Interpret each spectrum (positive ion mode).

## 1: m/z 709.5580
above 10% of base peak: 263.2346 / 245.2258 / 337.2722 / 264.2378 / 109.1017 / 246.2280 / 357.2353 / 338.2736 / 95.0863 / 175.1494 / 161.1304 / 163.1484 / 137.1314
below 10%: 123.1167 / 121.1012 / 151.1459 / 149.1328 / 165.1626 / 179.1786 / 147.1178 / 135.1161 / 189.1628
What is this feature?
Best ion formula, uncertain: C42H77O8+. A better scan would help confirm this. It comes off at 7.9 min.

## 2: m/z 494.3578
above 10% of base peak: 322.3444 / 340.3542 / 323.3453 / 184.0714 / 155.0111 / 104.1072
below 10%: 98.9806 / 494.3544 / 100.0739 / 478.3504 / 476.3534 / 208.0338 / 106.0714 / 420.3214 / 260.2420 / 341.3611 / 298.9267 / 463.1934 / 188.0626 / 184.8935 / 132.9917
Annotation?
Ion formula C25H53NO6P+; adduct and structure open. A better scan would help confirm this. It comes off at 8.1 min.

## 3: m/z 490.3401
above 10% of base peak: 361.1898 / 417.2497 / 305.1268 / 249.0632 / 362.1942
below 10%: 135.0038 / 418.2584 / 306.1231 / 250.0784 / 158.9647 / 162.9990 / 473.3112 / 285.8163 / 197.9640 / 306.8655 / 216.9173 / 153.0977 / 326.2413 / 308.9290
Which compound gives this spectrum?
Best ion formula, uncertain: C29H49NO3P+. A better scan would help confirm this. Much of the strong signal is not assigned to this ion. It comes off at 9.6 min.

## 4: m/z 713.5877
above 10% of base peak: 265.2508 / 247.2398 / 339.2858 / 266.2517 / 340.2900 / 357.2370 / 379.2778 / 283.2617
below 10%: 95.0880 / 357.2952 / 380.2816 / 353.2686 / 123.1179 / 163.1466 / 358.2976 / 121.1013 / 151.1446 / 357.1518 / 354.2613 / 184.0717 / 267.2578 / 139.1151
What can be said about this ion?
Ion formula C42H81O8+; adduct and structure open. A better scan would help confirm this. It comes off at 8.4 min.

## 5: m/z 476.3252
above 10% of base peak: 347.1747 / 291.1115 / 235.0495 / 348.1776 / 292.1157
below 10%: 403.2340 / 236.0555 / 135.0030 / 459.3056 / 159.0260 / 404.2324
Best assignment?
Best ion formula, uncertain: C28H47NO3P+. A better scan would help confirm this. Much of the strong signal is not assigned to this ion. It comes off at 9.7 min.

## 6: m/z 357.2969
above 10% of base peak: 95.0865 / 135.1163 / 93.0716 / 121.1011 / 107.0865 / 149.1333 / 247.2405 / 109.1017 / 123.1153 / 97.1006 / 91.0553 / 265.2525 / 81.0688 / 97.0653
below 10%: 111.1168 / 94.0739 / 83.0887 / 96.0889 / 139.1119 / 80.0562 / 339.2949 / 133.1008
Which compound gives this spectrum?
Ion formula C21H41O4+; adduct and structure open. A better scan would help confirm this. It comes off at 8.3 min.

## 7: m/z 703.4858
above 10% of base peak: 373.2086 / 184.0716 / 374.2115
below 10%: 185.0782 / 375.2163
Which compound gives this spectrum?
Tentative formulas, best first: C40H67N2O8+ (93% of fragment height). It comes off at 8.2 min.

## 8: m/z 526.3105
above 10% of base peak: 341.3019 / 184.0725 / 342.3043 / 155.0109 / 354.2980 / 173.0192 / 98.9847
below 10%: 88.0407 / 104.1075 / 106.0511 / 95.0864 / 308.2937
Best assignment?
Ion formula C24H49NO9P+; adduct and structure open. It comes off at 7.6 min.

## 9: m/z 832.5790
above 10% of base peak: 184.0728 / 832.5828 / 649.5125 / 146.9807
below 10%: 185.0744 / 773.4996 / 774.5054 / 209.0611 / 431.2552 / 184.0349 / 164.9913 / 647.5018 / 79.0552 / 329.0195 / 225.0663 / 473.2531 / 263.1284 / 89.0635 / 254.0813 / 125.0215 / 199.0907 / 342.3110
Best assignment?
C48H83NO8P+; most likely C48H82NO8P as [M+H]+. No structure assigned. Class: Glycerophospholipids. Estimated probability 0.90. It comes off at 8.5 min.
Peak formulas, by exact mass: m/z 832.5828 C48H83NO8P+ (precursor); m/z 774.5054 C44H73NO8P+ loss of C4H10; m/z 184.0728 C5H15NO4P+

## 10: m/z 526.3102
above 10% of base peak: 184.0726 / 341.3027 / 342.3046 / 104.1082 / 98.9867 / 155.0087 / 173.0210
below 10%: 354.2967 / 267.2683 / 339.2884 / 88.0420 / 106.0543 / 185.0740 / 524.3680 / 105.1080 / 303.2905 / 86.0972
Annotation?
A weak lead: LPS 18:0, C24H48NO9P, [M+H]+. Estimated probability 0.57. It comes off at 7.6 min.
Peak formulas, by exact mass: m/z 341.3027 C21H41O3+; m/z 339.2884 C21H39O3+; m/z 267.2683 C18H35O+; m/z 184.0726 C5H15NO4P+; m/z 173.0210 C3H10O6P+

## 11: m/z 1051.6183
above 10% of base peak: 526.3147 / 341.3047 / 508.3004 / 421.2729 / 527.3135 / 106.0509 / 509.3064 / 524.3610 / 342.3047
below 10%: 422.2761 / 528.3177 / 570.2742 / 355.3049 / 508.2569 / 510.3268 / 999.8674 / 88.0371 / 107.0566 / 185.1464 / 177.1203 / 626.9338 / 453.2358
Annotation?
Ion formula C48H97N2O18P2+; adduct and structure open. Class: Glycerophospholipids. Estimated probability 0.95. It comes off at 7.6 min.
Peak formulas, by exact mass: m/z 341.3047 C21H41O3+

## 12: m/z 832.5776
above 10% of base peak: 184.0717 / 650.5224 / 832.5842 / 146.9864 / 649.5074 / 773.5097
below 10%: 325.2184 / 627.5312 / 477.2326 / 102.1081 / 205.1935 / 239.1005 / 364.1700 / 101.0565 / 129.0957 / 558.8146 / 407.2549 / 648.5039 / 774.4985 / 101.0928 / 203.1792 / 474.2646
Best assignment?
Best ion formula, uncertain: C46H84NNaO8P+. Class: Glycerophospholipids. Estimated probability 0.61. It comes off at 8.5 min.
Peak formulas, by exact mass: m/z 832.5842 C46H84NNaO8P+ (precursor); m/z 773.5097 C43H75NaO8P+ loss of C3H9N; m/z 205.1935 C15H25+

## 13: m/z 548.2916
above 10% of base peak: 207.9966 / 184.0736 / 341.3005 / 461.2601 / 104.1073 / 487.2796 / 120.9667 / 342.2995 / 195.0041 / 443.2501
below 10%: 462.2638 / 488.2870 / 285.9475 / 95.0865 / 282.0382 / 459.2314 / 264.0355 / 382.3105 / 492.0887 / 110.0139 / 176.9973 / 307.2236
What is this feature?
Probably LPS 18:0, C24H48NO9P, as [M+Na]+. Estimated probability 0.85. It comes off at 7.6 min.
Peak formulas, by exact mass: m/z 487.2796 C23H45NaO7P+ loss of CH3NO2; m/z 342.2995 C20H40NO3+; m/z 307.2236 C17H32NaO3+; m/z 207.9966 C3H8NNaO6P+; m/z 104.1073 C5H14NO+

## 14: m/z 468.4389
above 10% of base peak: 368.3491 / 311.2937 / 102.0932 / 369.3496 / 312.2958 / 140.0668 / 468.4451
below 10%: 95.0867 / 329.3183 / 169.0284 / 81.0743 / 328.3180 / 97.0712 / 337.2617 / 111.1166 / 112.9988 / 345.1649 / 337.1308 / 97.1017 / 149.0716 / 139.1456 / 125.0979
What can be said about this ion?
Tentatively CCCCCCCCCCCCCCCCCC(=O)OCCN1C(C)(C)CC(O)CC1(C)C or a related isomer (C29H57NO3, [M+H]+). Class: Fatty Acyls. A better scan would help confirm this. Estimated probability 0.69. It comes off at 8.3 min.
Candidates for C29H57NO3 [M+H]+, with the chance of each: 69% CCCCCCCCCCCCCCCCCC(=O)OCCN1C(C)(C)CC(O)CC1(C)C; 31% not listed
Peak formulas, by exact mass: m/z 468.4451 C29H58NO3+ (precursor); m/z 368.3491 C23H46NO2+; m/z 311.2937 C20H39O2+; m/z 111.1166 C8H15+; m/z 97.1017 C7H13+

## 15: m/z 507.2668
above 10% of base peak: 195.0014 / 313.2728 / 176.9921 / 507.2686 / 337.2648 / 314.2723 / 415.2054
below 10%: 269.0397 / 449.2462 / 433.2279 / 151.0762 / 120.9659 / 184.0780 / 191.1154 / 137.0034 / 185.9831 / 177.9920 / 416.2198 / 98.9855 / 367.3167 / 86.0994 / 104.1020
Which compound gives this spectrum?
Probably LPG 16:0, C22H45O9P, as [M+Na]+. Estimated probability 0.79. It comes off at 7.4 min.
Peak formulas, by exact mass: m/z 507.2686 C22H45NaO9P+ (precursor); m/z 367.3167 C21H44NaO3+; m/z 313.2728 C19H37O3+; m/z 195.0014 C3H9NaO6P+; m/z 176.9921 C3H7NaO5P+

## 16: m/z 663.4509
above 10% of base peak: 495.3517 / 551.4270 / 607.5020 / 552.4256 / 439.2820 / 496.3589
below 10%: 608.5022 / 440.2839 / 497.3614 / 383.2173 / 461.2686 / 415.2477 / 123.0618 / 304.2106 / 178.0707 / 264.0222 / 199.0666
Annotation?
Ion formula C42H64O4P+; adduct and structure open. A better scan would help confirm this. It comes off at 12.1 min.

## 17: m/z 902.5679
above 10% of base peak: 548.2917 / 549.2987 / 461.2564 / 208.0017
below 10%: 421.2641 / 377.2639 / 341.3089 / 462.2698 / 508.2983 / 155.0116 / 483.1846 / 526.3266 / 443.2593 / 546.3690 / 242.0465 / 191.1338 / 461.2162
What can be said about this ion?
Best ion formula, uncertain: C47H85NO13P+. A better scan would help confirm this. Estimated probability 0.71. It comes off at 8.0 min.
Peak formulas, by exact mass: m/z 549.2987 C23H50O12P+; m/z 526.3266 C28H49NO6P+; m/z 462.2698 C22H40NO9+

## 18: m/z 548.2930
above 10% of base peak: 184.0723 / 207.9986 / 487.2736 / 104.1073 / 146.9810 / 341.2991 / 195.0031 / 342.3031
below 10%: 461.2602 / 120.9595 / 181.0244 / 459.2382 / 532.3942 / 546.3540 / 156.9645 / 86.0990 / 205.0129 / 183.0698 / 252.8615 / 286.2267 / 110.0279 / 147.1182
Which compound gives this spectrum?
Best ion formula, uncertain: C24H48NNaO9P+. Estimated probability 0.58. It comes off at 7.5 min.
Peak formulas, by exact mass: m/z 207.9986 C3H8NNaO6P+; m/z 195.0031 C3H9NaO6P+; m/z 146.9810 C2H5NaO4P+; m/z 104.1073 C5H14NO+

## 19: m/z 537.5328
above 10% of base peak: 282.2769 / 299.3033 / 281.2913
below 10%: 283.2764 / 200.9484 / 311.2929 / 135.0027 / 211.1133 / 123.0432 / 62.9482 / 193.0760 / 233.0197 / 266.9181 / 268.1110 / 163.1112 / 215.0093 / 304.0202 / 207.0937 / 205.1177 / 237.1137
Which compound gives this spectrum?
Tentatively N-[2-(hexadecanoylamino)ethyl]hexadecanamide, CCCCCCCCCCCCCCCC(=O)NCCNC(=O)CCCCCCCCCCCCCCC or a related isomer (C34H68N2O2, [M+H]+). Class: Fatty Acyls. Estimated probability 0.69. It comes off at 10.2 min.
Candidates for C34H68N2O2 [M+H]+, with the chance of each: 69% N-[2-(hexadecanoylamino)ethyl]hexadecanamide, CCCCCCCCCCCCCCCC(=O)NCCNC(=O)CCCCCCCCCCCCCCC; 31% not listed
Peak formulas, by exact mass: m/z 311.2929 C20H39O2+; m/z 299.3033 C18H39N2O+; m/z 282.2769 C18H36NO+; m/z 123.0432 C7H7O2+

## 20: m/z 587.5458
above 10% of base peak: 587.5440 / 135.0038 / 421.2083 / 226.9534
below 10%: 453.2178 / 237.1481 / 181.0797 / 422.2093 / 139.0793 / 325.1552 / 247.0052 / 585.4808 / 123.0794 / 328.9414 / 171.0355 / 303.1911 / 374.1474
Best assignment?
Best ion formula, uncertain: C36H72N2NaO2+. Another ion of the same compound would help confirm this. It comes off at 10.0 min.

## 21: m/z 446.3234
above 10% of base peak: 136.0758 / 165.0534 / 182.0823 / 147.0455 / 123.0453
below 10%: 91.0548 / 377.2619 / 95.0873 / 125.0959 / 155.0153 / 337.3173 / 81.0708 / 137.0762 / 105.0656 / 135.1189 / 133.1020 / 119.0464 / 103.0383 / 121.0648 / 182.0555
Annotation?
Ion formula C27H44NO4+; adduct and structure open. Class: Carboxylic acids and derivatives. A better scan would help confirm this. Estimated probability 0.98. It comes off at 8.0 min.
Peak formulas, by exact mass: m/z 165.0534 C9H9O3+; m/z 136.0758 C8H10NO+; m/z 125.0959 C8H13O+; m/z 91.0548 C7H7+

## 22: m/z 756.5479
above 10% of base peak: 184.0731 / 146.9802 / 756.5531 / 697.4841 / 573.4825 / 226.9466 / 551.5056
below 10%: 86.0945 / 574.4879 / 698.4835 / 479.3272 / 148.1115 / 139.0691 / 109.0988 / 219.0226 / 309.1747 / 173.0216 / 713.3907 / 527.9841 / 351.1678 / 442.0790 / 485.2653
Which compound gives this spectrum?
C42H79NO8P+; most likely C42H78NO8P as [M+H]+. No structure assigned. It comes off at 10.4 min.

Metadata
Sample origin: Mus musculus
Instrument: maXis 4G
Study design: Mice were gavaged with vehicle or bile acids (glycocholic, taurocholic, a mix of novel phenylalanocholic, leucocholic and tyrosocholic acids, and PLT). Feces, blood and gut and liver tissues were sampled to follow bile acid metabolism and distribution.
This injection: treatment: vehicle; extract: methanol-water (7:3); material: duodenum
Dataset: Bile acids gavage experiment
